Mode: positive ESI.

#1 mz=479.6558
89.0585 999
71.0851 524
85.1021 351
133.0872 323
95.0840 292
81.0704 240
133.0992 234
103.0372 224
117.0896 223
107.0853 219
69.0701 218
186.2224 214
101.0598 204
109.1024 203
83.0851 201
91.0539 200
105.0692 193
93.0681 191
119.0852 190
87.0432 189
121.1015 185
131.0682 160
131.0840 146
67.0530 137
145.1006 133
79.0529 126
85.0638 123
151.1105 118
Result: Low-mass fragments fit 121.1015 C9H13+, 119.0852 C9H11+, 107.0853 C8H11+, 101.0598 C5H9O2+, 91.0539 C7H7+, 69.0701 C5H9+. Commonly read as 91.0539 (benzyl or tropylium), though other structures fit. RT = 11.5 min

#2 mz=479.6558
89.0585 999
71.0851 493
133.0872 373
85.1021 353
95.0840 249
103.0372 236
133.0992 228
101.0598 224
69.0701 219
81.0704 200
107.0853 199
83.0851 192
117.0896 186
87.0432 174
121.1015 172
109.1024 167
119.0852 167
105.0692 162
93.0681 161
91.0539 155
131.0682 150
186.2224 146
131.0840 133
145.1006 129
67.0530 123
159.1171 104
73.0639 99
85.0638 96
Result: Low-mass fragments fit 159.1171 C12H15+, 121.1015 C9H13+, 119.0852 C9H11+, 107.0853 C8H11+, 101.0598 C5H9O2+, 91.0539 C7H7+, 69.0701 C5H9+. Commonly read as 91.0539 (benzyl or tropylium), though other structures fit. RT = 11.6 min

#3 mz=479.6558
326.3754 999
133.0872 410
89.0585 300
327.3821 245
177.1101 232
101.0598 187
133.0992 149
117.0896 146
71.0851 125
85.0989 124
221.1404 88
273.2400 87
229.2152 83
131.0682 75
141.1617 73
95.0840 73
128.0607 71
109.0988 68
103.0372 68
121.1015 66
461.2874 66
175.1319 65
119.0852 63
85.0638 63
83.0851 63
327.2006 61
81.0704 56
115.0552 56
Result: Low-mass fragments fit 121.1015 C9H13+, 119.0852 C9H11+, 101.0598 C5H9O2+. RT = 11.6 min

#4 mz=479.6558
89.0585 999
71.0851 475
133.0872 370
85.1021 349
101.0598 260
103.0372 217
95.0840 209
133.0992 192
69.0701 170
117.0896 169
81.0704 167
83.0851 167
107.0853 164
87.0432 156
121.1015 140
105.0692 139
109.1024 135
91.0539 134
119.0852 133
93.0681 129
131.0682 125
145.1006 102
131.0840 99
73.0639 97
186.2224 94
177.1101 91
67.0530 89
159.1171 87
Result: Low-mass fragments fit 159.1171 C12H15+, 121.1015 C9H13+, 119.0852 C9H11+, 107.0853 C8H11+, 101.0598 C5H9O2+, 91.0539 C7H7+, 69.0701 C5H9+. RT = 11.6 min

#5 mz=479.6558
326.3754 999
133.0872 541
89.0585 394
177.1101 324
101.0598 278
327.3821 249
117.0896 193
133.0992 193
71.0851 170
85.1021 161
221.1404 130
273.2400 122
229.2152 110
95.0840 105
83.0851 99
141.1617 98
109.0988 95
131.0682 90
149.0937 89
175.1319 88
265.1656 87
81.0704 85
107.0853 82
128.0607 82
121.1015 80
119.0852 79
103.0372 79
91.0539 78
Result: Low-mass fragments fit 121.1015 C9H13+, 119.0852 C9H11+, 107.0853 C8H11+, 101.0598 C5H9O2+, 91.0539 C7H7+. RT = 11.6 min

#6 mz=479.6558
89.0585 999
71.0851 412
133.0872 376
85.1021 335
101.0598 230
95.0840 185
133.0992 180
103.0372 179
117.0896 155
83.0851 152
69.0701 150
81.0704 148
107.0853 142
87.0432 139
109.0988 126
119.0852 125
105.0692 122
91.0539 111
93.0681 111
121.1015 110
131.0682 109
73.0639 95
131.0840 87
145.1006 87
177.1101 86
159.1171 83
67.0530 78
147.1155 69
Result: Low-mass fragments fit 159.1171 C12H15+, 121.1015 C9H13+, 119.0852 C9H11+, 107.0853 C8H11+, 101.0598 C5H9O2+, 91.0539 C7H7+, 69.0701 C5H9+. RT = 11.6 min

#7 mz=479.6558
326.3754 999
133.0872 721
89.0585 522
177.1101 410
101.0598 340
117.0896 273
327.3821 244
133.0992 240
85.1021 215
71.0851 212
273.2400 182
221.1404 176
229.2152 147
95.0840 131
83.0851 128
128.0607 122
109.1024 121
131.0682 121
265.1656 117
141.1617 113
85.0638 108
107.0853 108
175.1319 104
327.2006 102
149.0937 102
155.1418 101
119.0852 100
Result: Low-mass fragments fit 119.0852 C9H11+, 107.0853 C8H11+, 101.0598 C5H9O2+. RT = 11.6 min

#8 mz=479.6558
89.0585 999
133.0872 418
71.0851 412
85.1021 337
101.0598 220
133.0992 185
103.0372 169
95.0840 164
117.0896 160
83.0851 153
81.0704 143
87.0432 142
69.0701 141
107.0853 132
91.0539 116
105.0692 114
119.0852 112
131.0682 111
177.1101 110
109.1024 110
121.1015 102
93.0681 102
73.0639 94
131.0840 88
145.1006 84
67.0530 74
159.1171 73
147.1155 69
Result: Low-mass fragments fit 159.1171 C12H15+, 121.1015 C9H13+, 119.0852 C9H11+, 107.0853 C8H11+, 101.0598 C5H9O2+, 91.0539 C7H7+, 69.0701 C5H9+. RT = 11.6 min

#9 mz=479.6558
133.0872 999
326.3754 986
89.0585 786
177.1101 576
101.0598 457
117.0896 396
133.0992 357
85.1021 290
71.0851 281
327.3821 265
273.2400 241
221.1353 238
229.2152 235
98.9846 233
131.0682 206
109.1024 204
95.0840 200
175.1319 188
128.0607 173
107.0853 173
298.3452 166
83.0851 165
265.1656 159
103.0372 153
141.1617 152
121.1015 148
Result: Low-mass fragments fit 121.1015 C9H13+, 107.0853 C8H11+, 101.0598 C5H9O2+. RT = 11.6 min

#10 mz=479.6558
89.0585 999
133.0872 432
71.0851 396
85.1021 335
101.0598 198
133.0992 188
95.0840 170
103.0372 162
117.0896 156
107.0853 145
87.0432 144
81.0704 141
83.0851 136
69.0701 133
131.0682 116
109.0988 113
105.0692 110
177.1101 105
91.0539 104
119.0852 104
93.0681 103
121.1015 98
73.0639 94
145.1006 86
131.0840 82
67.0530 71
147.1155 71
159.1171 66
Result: Low-mass fragments fit 159.1171 C12H15+, 121.1015 C9H13+, 119.0852 C9H11+, 107.0853 C8H11+, 101.0598 C5H9O2+, 91.0539 C7H7+, 69.0701 C5H9+. RT = 11.6 min

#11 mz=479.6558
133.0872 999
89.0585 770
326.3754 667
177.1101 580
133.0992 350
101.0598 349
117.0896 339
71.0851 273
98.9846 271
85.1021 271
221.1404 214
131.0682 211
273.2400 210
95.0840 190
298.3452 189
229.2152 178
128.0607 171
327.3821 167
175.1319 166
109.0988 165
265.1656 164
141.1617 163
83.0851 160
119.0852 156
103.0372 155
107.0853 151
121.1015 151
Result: Low-mass fragments fit 121.1015 C9H13+, 119.0852 C9H11+, 107.0853 C8H11+, 101.0598 C5H9O2+. RT = 11.6 min

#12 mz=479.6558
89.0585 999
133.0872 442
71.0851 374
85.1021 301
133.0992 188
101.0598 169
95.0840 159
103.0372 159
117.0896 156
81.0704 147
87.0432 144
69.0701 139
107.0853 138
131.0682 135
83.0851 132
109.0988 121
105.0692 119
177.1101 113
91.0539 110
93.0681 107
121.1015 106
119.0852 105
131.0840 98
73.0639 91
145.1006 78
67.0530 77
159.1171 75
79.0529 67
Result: Low-mass fragments fit 159.1171 C12H15+, 121.1015 C9H13+, 119.0852 C9H11+, 107.0853 C8H11+, 101.0598 C5H9O2+, 91.0539 C7H7+, 69.0701 C5H9+. RT = 11.6 min

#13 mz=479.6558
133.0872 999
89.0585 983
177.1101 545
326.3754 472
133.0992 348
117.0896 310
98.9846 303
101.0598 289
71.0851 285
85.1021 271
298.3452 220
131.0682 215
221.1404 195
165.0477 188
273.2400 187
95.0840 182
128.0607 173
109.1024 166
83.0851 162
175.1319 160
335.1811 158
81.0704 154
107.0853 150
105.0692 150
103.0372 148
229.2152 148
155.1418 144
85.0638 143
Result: Low-mass fragments fit 107.0853 C8H11+, 101.0598 C5H9O2+. RT = 11.6 min

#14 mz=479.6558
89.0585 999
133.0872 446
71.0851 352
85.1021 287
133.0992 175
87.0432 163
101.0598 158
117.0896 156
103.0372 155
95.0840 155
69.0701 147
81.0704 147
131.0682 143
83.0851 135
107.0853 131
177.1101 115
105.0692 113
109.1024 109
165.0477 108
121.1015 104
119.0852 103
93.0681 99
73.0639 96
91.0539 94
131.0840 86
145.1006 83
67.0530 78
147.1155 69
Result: Low-mass fragments fit 121.1015 C9H13+, 119.0852 C9H11+, 107.0853 C8H11+, 101.0598 C5H9O2+, 91.0539 C7H7+, 69.0701 C5H9+. RT = 11.6 min

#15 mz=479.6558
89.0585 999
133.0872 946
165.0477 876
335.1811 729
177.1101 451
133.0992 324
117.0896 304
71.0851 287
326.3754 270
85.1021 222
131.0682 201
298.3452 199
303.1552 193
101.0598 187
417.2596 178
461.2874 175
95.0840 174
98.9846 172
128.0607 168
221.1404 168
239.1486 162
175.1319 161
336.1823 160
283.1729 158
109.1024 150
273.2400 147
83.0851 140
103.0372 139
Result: Low-mass fragments fit 101.0598 C5H9O2+. RT = 11.6 min

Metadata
Source given for the study: Water
Method: in-house method, reversed-phase LC-HRMS
Material: river water passive sampler extract
